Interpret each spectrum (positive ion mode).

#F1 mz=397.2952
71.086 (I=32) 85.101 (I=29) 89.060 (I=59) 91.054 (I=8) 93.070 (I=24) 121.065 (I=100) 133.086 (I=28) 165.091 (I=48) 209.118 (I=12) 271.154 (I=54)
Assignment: Tentatively nonoxynol 4, CCCCCCCCCc1ccc(OCCOCCOCCOCCO)cc1 or a related isomer (C23H40O5, [M+H]+). (p = 0.51). RT 517 s.
Possible structures for C23H40O5 [M+H]+ (probability): 0.25 CCCCCCC(C)(C)c1ccc(OCCOCCOCCOCCO)cc1 | 0.19 nonoxynol 4, CCCCCCCCCc1ccc(OCCOCCOCCOCCO)cc1 | 0.56 none of these
Assigned peaks: 71.086 = C5H11+ | 85.101 = C6H13+ | 91.054 = C7H7+ | 93.070 = C7H9+ | 121.065 = C8H9O+ | 165.091 = C10H13O2+ | 209.118 = C12H17O3+ | 271.154 = C14H23O5+

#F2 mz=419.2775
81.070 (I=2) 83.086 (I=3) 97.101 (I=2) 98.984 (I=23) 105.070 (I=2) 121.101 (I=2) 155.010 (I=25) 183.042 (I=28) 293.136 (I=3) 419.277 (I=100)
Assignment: Tentatively nonoxynol 4, CCCCCCCCCc1ccc(OCCOCCOCCOCCO)cc1 or a related isomer (C23H40O5, [M+Na]+). Another ion of the same compound would help confirm this. (p = 0.50). RT 518 s.
Assigned peaks: 81.070 = C6H9+ | 83.086 = C6H11+ | 97.101 = C7H13+ | 105.070 = C8H9+ | 293.136 = C14H22NaO5+ | 419.277 = C23H40NaO5+ precursor

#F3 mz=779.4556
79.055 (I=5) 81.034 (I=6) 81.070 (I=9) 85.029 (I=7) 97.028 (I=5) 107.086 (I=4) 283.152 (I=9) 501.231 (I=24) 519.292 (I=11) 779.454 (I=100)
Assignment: Best ion formula, uncertain: C40H68NaO13+. (p = 0.56). RT 519 s.
Assigned peaks: 79.055 = C6H7+ | 81.034 = C5H5O+ | 81.070 = C6H9+ | 85.029 = C4H5O2+ | 97.028 = C5H5O2+ | 107.086 = C8H11+ | 283.152 = C13H24NaO5+ | 501.231 = C22H38NaO11+ | 519.292 = C27H44NaO8+ | 779.454 = C40H68NaO13+ precursor

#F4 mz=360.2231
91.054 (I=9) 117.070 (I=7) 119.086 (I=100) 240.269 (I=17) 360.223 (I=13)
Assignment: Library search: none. No confident formula. Low-mass fragments fit 119.086 C9H11+, 117.070 C9H9+, 91.054 C7H7+. RT 523 s.

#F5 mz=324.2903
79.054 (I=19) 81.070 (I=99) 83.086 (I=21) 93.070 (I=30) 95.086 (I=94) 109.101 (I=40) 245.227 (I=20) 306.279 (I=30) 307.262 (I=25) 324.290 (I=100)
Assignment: Likely formula C20H37NO2 ([M+H]+, ion C20H38NO2+). (p = 0.97). RT 524 s.
Assigned peaks: 79.054 = C6H7+ | 81.070 = C6H9+ | 83.086 = C6H11+ | 93.070 = C7H9+ | 95.086 = C7H11+ | 109.101 = C8H13+ | 245.227 = C18H29+ loss of C2H9NO2 | 306.279 = C20H36NO+ loss of H2O | 307.262 = C20H35O2+ loss of NH3 | 324.290 = C20H38NO2+ precursor

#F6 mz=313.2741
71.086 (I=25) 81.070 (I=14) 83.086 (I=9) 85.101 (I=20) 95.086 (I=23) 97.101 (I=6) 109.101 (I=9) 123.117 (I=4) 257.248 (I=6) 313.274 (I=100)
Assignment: Likely the lipid MG 16:0 (C19H38O4, [M+H-H2O]+). (p = 0.88). RT 526 s.
Assigned peaks: 71.086 = C5H11+ | 81.070 = C6H9+ | 83.086 = C6H11+ | 85.101 = C6H13+ | 95.086 = C7H11+ | 97.101 = C7H13+ | 109.101 = C8H13+ | 123.117 = C9H15+ | 257.248 = C16H33O2+ loss of C3H4O | 313.274 = C19H37O3+ precursor

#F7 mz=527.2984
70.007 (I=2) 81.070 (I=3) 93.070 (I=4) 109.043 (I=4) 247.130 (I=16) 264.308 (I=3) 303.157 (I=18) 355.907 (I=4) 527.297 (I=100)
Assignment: Best ion formula, uncertain: C29H44NaO7+. (p = 0.57). RT 527 s.
Assigned peaks: 81.070 = C6H9+ | 93.070 = C7H9+ | 247.130 = C13H20NaO3+ | 303.157 = C16H24NaO4+ | 527.297 = C29H44NaO7+ precursor

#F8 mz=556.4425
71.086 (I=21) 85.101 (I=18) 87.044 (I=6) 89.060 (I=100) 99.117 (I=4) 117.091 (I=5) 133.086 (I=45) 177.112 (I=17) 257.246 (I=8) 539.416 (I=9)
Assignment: Tentatively Octaethylene glycol monododecyl ether, CCCCCCCCCCCCOCCOCCOCCOCCOCCOCCOCCOCCO or a related isomer (C28H58O9, [M+NH4]+). (p = 0.53). RT 529 s.
Possible structures for C28H58O9 [M+NH4]+ (probability): 0.34 Octaethylene glycol monododecyl ether, CCCCCCCCCCCCOCCOCCOCCOCCOCCOCCOCCOCCO | 0.66 none of these
Assigned peaks: 71.086 = C5H11+ | 85.101 = C6H13+ | 87.044 = C4H7O2+ | 89.060 = C4H9O2+ | 99.117 = C7H15+ | 117.091 = C6H13O2+ | 133.086 = C6H13O3+ | 177.112 = C8H17O4+ | 539.416 = C28H59O9+ loss of NH3

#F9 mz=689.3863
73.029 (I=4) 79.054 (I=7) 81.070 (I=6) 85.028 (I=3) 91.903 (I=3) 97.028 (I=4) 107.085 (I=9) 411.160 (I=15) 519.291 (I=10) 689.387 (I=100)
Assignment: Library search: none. No confident formula. Low-mass fragments fit 107.085 C8H11+, 97.028 C5H5O2+, 85.028 C4H5O2+, 81.070 C6H9+, 79.054 C6H7+, 73.029 C3H5O2+. RT 530 s.

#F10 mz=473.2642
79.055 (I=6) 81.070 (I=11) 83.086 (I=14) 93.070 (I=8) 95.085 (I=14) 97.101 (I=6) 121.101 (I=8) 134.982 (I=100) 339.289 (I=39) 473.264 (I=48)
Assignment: Tentatively CCCCCCCCC=CCCCCCCCC(=O)OCC(O)COP(=O)(O)OC or a related isomer (C22H43O7P, [M+Na]+). (p = 0.51). RT 533 s.
Possible structures for C22H43O7P [M+Na]+ (probability): 0.36 CCCCCCCCC=CCCCCCCCC(=O)OCC(O)COP(=O)(O)OC | 0.16 CCCCCCCCC=CCCCCCCCC(=O)OC(CO)COP(=O)(O)OC | 0.48 none of these
Assigned peaks: 79.055 = C6H7+ | 81.070 = C6H9+ | 83.086 = C6H11+ | 93.070 = C7H9+ | 95.085 = C7H11+ | 97.101 = C7H13+ | 134.982 = CH5NaO4P+ | 339.289 = C21H39O3+ | 473.264 = C22H43NaO7P+ precursor

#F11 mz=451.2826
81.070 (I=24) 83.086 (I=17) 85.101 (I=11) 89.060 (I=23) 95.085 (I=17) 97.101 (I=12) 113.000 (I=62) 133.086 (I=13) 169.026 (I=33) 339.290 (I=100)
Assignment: Tentatively CCCCCCCCC=CCCCCCCCC(=O)OCC(O)COP(=O)(O)OC or a related isomer (C22H43O7P, [M+H]+). Likely class: Glycerophospholipids. (p = 0.60). RT 534 s.
Possible structures for C22H43O7P [M+H]+ (probability): 0.60 CCCCCCCCC=CCCCCCCCC(=O)OCC(O)COP(=O)(O)OC | 0.08 CCCCCCCCC=CCCCCCCCC(=O)OC(CO)COP(=O)(O)OC | 0.32 none of these
Assigned peaks: 81.070 = C6H9+ | 83.086 = C6H11+ | 85.101 = C6H13+ | 89.060 = C4H9O2+ | 95.085 = C7H11+ | 97.101 = C7H13+ | 113.000 = CH6O4P+ | 133.086 = C6H13O3+ | 169.026 = C4H10O5P+ | 339.290 = C21H39O3+

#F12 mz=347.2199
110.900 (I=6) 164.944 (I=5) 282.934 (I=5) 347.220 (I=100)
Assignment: Best ion formula, uncertain: C19H32NaO4+. Another ion of the same compound would help confirm this. RT 534 s.

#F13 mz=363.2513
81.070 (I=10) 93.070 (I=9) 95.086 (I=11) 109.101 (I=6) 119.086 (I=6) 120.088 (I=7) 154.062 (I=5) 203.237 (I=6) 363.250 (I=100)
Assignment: Best ion formula, uncertain: C20H36NaO4+. Another ion of the same compound would help confirm this. (p = 0.68). RT 535 s.
Assigned peaks: 81.070 = C6H9+ | 93.070 = C7H9+ | 95.086 = C7H11+ | 109.101 = C8H13+ | 119.086 = C9H11+ | 154.062 = C8H10O3+• | 363.250 = C20H36NaO4+ precursor

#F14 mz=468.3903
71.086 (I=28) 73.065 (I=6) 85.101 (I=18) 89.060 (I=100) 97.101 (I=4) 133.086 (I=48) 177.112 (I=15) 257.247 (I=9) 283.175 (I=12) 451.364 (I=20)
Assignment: Tentatively Hexaethylene glycol monododecyl ether, CCCCCCCCCCCCOCCOCCOCCOCCOCCOCCO or a related isomer (C24H50O7, [M+NH4]+). (p = 0.53). RT 536 s.
Possible structures for C24H50O7 [M+NH4]+ (probability): 0.34 Hexaethylene glycol monododecyl ether, CCCCCCCCCCCCOCCOCCOCCOCCOCCOCCO | 0.66 none of these
Assigned peaks: 71.086 = C5H11+ | 73.065 = C4H9O+ | 85.101 = C6H13+ | 283.175 = C12H27O7+ | 451.364 = C24H51O7+ loss of NH3

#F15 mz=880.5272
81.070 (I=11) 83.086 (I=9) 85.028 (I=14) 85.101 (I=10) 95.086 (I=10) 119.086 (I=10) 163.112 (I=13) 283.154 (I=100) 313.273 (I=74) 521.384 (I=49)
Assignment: Likely formula C43H74O17 ([M+NH4]+, ion C43H78NO17+). (p = 0.77). RT 537 s.
Assigned peaks: 81.070 = C6H9+ | 83.086 = C6H11+ | 85.028 = C4H5O2+ | 85.101 = C6H13+ | 95.086 = C7H11+ | 119.086 = C9H11+ | 163.112 = C11H15O+ | 283.154 = C15H23O5+ | 313.273 = C19H37O3+ | 521.384 = C31H53O6+

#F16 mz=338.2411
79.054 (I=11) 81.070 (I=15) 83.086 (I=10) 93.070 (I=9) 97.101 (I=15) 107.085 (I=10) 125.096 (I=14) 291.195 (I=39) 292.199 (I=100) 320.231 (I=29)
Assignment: Ion formula C20H33O4+; adduct and structure open. What was isolated is the M+1 isotope of that ion. RT 538 s.

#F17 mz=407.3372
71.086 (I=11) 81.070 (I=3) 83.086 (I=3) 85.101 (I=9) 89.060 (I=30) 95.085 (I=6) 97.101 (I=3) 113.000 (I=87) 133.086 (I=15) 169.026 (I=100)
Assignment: Tentatively Laureth-5, CCCCCCCCCCCCOCCOCCOCCOCCOCCO or a related isomer (C22H46O6, [M+H]+). Much of the strong signal is not assigned to this ion. RT 538 s.

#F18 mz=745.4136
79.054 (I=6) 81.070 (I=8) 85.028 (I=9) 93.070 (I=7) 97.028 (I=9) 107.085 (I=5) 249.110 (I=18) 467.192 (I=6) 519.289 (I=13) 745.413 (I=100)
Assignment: Likely formula C39H62O12 ([M+Na]+, ion C39H62NaO12+). (p = 0.73). RT 540 s.
Assigned peaks: 79.054 = C6H7+ | 81.070 = C6H9+ | 85.028 = C4H5O2+ | 93.070 = C7H9+ | 97.028 = C5H5O2+ | 107.085 = C8H11+ | 249.110 = C12H18NaO4+ | 467.192 = C23H31O10+ | 745.413 = C39H62NaO12+ precursor

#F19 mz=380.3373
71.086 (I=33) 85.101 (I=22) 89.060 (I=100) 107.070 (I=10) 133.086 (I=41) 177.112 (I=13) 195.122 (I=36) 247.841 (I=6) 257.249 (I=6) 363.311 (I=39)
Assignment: Likely 3,6,9,12-Tetraoxatetracosan-1-ol, CCCCCCCCCCCCOCCOCCOCCOCCO or a close isomer (C20H42O5, [M+NH4]+). (p = 0.88). RT 540 s.
Possible structures for C20H42O5 [M+NH4]+ (probability): 0.40 3,6,9,12-Tetraoxatetracosan-1-ol, CCCCCCCCCCCCOCCOCCOCCOCCO | 0.06 2-[2-[2-[2-(3-methylundecoxy)ethoxy]ethoxy]ethoxy]ethanol, CCCCCCCCC(C)CCOCCOCCOCCOCCO | 0.54 none of these
Assigned peaks: 71.086 = C5H11+ | 85.101 = C6H13+ | 107.070 = C4H11O3+ | 195.122 = C8H19O5+ | 363.311 = C20H43O5+ loss of NH3

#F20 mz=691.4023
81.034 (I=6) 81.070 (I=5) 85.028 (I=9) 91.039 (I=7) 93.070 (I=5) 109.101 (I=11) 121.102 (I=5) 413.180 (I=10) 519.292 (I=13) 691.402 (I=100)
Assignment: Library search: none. Ranked ion formulas (unconfirmed): C33H59N2O13+ (79% of fragment height). Low-mass fragments fit 109.101 C8H13+, 93.070 C7H9+, 91.039 C3H7O3+, 85.028 C4H5O2+, 81.070 C6H9+, 81.034 C5H5O+. RT 541 s.

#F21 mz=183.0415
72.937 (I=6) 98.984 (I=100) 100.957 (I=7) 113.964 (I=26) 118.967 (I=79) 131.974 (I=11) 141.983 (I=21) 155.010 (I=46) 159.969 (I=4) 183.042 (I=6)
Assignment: Likely formula C5H11O5P ([M+H]+, ion C5H12O5P+). (p = 0.84). RT 542 s.
Possible structures for C5H11O5P [M+H]+ (probability): 0.19 ethyl oxiran-2-ylmethyl hydrogen phosphate, CCOP(=O)(O)OCC1CO1 | 0.09 CCOP1(=O)OCC(CO)O1 (in silico) | 0.03 CCOP1(=O)OCC(O)CO1 (in silico) | 0.69 none of these
Assigned peaks: 98.984 = H4O4P+ loss of C5H8O | 155.010 = C3H8O5P+ loss of C2H4 | 183.042 = C5H12O5P+ precursor

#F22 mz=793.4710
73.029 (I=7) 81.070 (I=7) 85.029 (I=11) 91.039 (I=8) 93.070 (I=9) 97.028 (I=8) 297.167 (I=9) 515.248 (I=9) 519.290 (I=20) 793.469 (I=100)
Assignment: Best ion formula, uncertain: C41H70NaO13+. (p = 0.63). RT 544 s.
Assigned peaks: 73.029 = C3H5O2+ | 81.070 = C6H9+ | 85.029 = C4H5O2+ | 91.039 = C3H7O3+ | 93.070 = C7H9+ | 97.028 = C5H5O2+ | 297.167 = C14H26NaO5+ | 793.469 = C41H70NaO13+ precursor

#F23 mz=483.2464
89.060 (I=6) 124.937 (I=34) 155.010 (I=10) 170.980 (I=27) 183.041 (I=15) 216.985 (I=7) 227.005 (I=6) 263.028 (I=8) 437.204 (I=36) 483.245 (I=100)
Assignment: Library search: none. Ranked ion formulas (unconfirmed): C22H45O5P2S+ (87% of fragment height). Losses from the precursor: C2H6O to 437.204. Low-mass fragments fit 89.060 C4H9O2+. Possible markers: 89.060 (polyethylene glycol unit). RT 544 s.

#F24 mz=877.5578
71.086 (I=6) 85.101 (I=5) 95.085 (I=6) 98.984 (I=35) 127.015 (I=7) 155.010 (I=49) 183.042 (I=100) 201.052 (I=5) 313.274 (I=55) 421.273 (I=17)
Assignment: Likely formula C21H43O7P ([2M+H]+, ion C42H87O14P2+). Another ion of the same compound would help confirm this. (p = 0.84). RT 544 s.
Assigned peaks: 71.086 = C5H11+ | 85.101 = C6H13+ | 95.085 = C7H11+ | 98.984 = H4O4P+ | 127.015 = C2H8O4P+ | 155.010 = C3H8O5P+ | 183.042 = C5H12O5P+ | 201.052 = C5H14O6P+ | 313.274 = C19H37O3+

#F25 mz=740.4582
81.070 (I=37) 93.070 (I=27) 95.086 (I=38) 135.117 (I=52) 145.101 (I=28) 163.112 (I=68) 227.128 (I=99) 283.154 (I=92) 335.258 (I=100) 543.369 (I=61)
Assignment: Best ion formula, uncertain: C39H66NO12+. (p = 0.64). RT 546 s.
Assigned peaks: 81.070 = C6H9+ | 93.070 = C7H9+ | 95.086 = C7H11+ | 135.117 = C10H15+ | 145.101 = C11H13+ | 163.112 = C11H15O+ | 227.128 = C12H19O4+ | 283.154 = C15H23O5+ | 335.258 = C21H35O3+ | 543.369 = C33H51O6+

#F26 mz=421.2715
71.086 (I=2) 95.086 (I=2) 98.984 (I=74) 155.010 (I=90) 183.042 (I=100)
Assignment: Best ion formula, uncertain: C21H42O6P+. (p = 0.58). RT 547 s.
Assigned peaks: 98.984 = H4O4P+ | 155.010 = C3H8O5P+ | 183.042 = C5H12O5P+

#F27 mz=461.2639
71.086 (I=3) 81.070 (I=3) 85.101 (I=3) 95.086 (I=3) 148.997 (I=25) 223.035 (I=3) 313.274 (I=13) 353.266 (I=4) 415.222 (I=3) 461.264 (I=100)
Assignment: Tentatively CCCCCCCCCCCCCCCC(=O)OCC(O)COP(=O)(O)OCC or a related isomer (C21H43O7P, [M+Na]+). Likely class: Glycerophospholipids. (p = 0.53). RT 547 s.
Possible structures for C21H43O7P [M+Na]+ (probability): 0.53 CCCCCCCCCCCCCCCC(=O)OCC(O)COP(=O)(O)OCC | 0.24 CCCCCCCCCCCCCCCC(=O)OCC(O)COP(=O)(OC)OC | 0.23 none of these
Assigned peaks: 71.086 = C5H11+ | 81.070 = C6H9+ | 85.101 = C6H13+ | 95.086 = C7H11+ | 148.997 = C2H7NaO4P+ | 223.035 = C5H13NaO6P+ | 313.274 = C19H37O3+ | 353.266 = C19H38NaO4+ | 415.222 = C19H37NaO6P+ loss of C2H6O | 461.264 = C21H43NaO7P+ precursor

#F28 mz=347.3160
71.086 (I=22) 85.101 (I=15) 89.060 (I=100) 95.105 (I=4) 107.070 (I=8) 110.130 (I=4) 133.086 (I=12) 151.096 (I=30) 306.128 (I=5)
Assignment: Tentatively 2-[2-(2-tetradecoxyethoxy)ethoxy]ethanol, CCCCCCCCCCCCCCOCCOCCOCCO or a related isomer (C20H42O4, [M+H]+). (p = 0.52). RT 554 s.
Possible structures for C20H42O4 [M+H]+ (probability): 0.41 2-[2-(2-tetradecoxyethoxy)ethoxy]ethanol, CCCCCCCCCCCCCCOCCOCCOCCO | 0.59 none of these
Assigned peaks: 71.086 = C5H11+ | 85.101 = C6H13+ | 107.070 = C4H11O3+ | 151.096 = C6H15O4+

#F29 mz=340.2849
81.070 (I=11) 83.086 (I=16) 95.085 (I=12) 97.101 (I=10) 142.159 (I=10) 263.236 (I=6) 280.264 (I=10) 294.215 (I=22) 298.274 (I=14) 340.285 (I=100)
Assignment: Best ion formula, uncertain: C20H38NO3+. (p = 0.79). RT 556 s.
Assigned peaks: 81.070 = C6H9+ | 83.086 = C6H11+ | 95.085 = C7H11+ | 97.101 = C7H13+ | 142.159 = C9H20N+ | 263.236 = C18H31O+ loss of C2H7NO2 | 280.264 = C18H34NO+ loss of C2H4O2 | 298.274 = C18H36NO2+ loss of C2H2O | 340.285 = C20H38NO3+ precursor

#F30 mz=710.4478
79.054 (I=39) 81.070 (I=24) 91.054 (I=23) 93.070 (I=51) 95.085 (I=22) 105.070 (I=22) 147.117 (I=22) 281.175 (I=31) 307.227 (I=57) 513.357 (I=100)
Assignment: Likely formula C38H60O11 ([M+NH4]+, ion C38H64NO11+). (p = 0.75). RT 558 s.
Assigned peaks: 79.054 = C6H7+ | 81.070 = C6H9+ | 91.054 = C7H7+ | 93.070 = C7H9+ | 95.085 = C7H11+ | 105.070 = C8H9+ | 147.117 = C11H15+ | 281.175 = C16H25O4+ | 307.227 = C19H31O3+ | 513.357 = C32H49O5+

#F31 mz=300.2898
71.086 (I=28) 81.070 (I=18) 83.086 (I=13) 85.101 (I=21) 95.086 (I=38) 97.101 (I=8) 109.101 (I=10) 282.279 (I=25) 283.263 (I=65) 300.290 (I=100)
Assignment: Likely Palmitoylethanolamide, CCCCCCCCCCCCCCCC(=O)NCCO or a close isomer (C18H37NO2, [M+H]+). (p = 0.90). RT 559 s.
Possible structures for C18H37NO2 [M+H]+ (probability): 0.37 Palmitoylethanolamide, CCCCCCCCCCCCCCCC(=O)NCCO | 0.04 2-aminoethyl hexadecanoate, CCCCCCCCCCCCCCCC(=O)OCCN | 0.59 none of these
Assigned peaks: 71.086 = C5H11+ | 81.070 = C6H9+ | 83.086 = C6H11+ | 85.101 = C6H13+ | 95.086 = C7H11+ | 97.101 = C7H13+ | 109.101 = C8H13+ | 282.279 = C18H36NO+ loss of H2O | 283.263 = C18H35O2+ loss of NH3 | 300.290 = C18H38NO2+ precursor

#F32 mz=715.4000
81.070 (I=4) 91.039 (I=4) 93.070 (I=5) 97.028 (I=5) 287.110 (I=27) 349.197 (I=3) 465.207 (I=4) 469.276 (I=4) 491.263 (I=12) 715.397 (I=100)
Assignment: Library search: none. No confident formula. Low-mass fragments fit 97.028 C5H5O2+, 93.070 C7H9+, 91.039 C3H7O3+, 81.070 C6H9+. RT 561 s.

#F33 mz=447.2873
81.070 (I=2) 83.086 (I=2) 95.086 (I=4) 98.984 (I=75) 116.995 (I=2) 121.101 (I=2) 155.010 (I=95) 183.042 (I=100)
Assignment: Tentatively the lipid LPA 20:1 (C23H45O7P, [M+H-H2O]+). Another ion of the same compound would help confirm this. (p = 0.56). RT 562 s.
Assigned peaks: 95.086 = C7H11+ | 98.984 = H4O4P+ | 155.010 = C3H8O5P+ | 183.042 = C5H12O5P+

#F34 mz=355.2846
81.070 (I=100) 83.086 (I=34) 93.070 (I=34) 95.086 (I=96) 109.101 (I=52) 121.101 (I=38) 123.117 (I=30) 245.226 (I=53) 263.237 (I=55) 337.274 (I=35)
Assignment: Likely formula C21H38O4 ([M+H]+, ion C21H39O4+). (p = 0.95). RT 564 s.
Assigned peaks: 81.070 = C6H9+ | 83.086 = C6H11+ | 93.070 = C7H9+ | 95.086 = C7H11+ | 109.101 = C8H13+ | 123.117 = C9H15+ | 245.226 = C18H29+ | 263.237 = C18H31O+ loss of C3H8O3 | 337.274 = C21H37O3+ loss of H2O

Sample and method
The study covers: Homo sapiens, Solanum lycopersicum
Instrument: Q Exactive
Preparation in this study: Extraction in 70/30 MeOH/water, Oasis HLB SPE, resuspended with amitriptyline internal standard. UHPLC Kinetex C18 or C18 polar column, water/acetonitrile with formic acid, Q Exactive positive mode, data-dependent MS2.
Material: mixture of extracts
Group: mixture percent fecal 1_fecal 2_tomato_serum: 0_0_75_25
Extract: 70/30 methanol/water, SPE
Method: C18-polar chromatography, positive mode, Q Exactive
Project: Gradient benchmark dataset for ordination methods (q-Orbitrap data only)
Accession: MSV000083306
